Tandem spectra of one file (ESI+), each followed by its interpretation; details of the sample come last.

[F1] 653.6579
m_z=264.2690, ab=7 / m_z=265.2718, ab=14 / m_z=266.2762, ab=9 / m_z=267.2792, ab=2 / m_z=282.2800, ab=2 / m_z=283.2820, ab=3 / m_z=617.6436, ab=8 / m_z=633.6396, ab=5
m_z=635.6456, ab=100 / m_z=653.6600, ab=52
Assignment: Ranked ion formulas (unconfirmed): C41H85N2O3+ 0.85; C46H85O+ 0.15. Top candidate: [M+H]+ of C41H84N2O3. Under C41H85N2O3+: fragments: 635.6456 C41H83N2O2+, 264.2690 C18H34N+. Losses from the precursor: H2O to 635.6456. Eluted at 8.9 min.

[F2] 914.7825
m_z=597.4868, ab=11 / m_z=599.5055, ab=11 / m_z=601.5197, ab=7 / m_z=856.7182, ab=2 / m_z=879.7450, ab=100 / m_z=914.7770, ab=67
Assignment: Best ion formula, uncertain: C57H104NO7+. Eluted at 9.0 min.
Peaks: 914.7770 C57H104NO7+ precursor; 879.7450 C57H99O6+ (H2O + NH3 lost); 601.5197 C39H69O4+; 599.5055 C39H67O4+; 597.4868 C39H65O4+

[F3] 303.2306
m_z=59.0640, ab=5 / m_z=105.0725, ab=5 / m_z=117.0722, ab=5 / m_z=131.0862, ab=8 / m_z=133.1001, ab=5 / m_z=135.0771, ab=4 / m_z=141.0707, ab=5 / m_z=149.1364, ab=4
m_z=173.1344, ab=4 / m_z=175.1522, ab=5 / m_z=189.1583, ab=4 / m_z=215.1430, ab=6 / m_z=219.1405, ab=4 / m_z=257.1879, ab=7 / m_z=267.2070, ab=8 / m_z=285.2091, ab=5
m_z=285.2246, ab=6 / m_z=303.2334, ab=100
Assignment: Losses from the precursor: C2H6O to 257.1879. Low-mass fragments fit 131.0862 C10H11+. Eluted at 9.2 min.

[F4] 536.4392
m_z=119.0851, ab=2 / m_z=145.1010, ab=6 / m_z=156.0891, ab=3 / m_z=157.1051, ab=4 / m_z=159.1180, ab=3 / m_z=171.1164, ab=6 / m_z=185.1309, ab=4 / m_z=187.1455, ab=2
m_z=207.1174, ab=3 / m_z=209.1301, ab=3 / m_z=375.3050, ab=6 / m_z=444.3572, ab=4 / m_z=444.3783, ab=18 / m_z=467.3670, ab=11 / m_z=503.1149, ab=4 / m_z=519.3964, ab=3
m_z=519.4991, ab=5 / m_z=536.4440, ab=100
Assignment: Low-mass fragments fit 171.1164 C13H15+, 145.1010 C11H13+, 119.0851 C9H11+. Eluted at 9.4 min.

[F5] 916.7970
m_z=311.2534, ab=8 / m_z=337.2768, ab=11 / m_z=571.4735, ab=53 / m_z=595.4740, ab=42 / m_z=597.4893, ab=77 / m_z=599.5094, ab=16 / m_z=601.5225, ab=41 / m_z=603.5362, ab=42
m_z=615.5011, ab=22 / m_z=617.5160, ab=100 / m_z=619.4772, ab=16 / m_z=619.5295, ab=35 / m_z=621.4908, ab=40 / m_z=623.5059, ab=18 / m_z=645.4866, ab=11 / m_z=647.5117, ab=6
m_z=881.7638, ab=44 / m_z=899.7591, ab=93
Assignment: Likely formula C57H102O7 ([M+NH4]+, ion C57H106NO7+). Eluted at 9.6 min.

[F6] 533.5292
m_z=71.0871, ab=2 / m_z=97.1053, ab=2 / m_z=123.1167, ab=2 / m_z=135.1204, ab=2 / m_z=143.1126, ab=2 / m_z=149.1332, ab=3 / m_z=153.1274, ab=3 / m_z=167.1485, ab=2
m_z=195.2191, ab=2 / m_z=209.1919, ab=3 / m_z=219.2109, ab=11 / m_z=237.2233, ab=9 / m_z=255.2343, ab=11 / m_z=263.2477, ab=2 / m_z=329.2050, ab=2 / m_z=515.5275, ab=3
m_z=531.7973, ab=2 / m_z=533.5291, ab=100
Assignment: Low-mass fragments fit 149.1332 C11H17+, 123.1167 C9H15+. Eluted at 9.7 min.

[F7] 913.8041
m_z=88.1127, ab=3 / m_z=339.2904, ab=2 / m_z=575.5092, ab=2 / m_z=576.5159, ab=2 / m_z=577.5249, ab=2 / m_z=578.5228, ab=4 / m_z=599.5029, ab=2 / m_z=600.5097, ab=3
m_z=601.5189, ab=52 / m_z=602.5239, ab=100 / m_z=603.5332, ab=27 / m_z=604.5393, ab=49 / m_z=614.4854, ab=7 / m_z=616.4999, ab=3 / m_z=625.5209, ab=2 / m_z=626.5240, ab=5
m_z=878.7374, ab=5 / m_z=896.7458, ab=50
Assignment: Best ion formula, uncertain: C58H106NO6+. Eluted at 9.8 min.

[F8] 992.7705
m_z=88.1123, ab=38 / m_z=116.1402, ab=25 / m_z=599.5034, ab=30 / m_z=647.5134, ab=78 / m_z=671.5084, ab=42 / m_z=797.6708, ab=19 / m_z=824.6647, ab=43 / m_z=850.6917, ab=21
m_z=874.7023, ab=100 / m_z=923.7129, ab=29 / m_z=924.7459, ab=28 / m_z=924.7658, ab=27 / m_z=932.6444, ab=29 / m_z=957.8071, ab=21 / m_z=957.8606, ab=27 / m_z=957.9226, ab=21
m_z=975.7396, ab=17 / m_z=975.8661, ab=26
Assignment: Best ion formula, uncertain: C65H102NO6+. Eluted at 9.8 min.
Peaks: 975.7396 C65H99O6+ (NH3 lost); 924.7459 C61H98NO5+ (C4H4O lost); 923.7129 C61H95O6+ (C4H7N lost); 850.6917 C54H92NO6+; 824.6647 C56H88O4+•; 797.6708 C54H87NO3+•; 647.5134 C39H69NO6+•; 599.5034 C39H67O4+

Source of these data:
Method: reversed-phase LC-MS positive mode QTOF
Run type: pooled QC
Data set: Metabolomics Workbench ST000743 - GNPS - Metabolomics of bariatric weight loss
Keywords: Metabolomics Workbench, ST000743, MS analysis
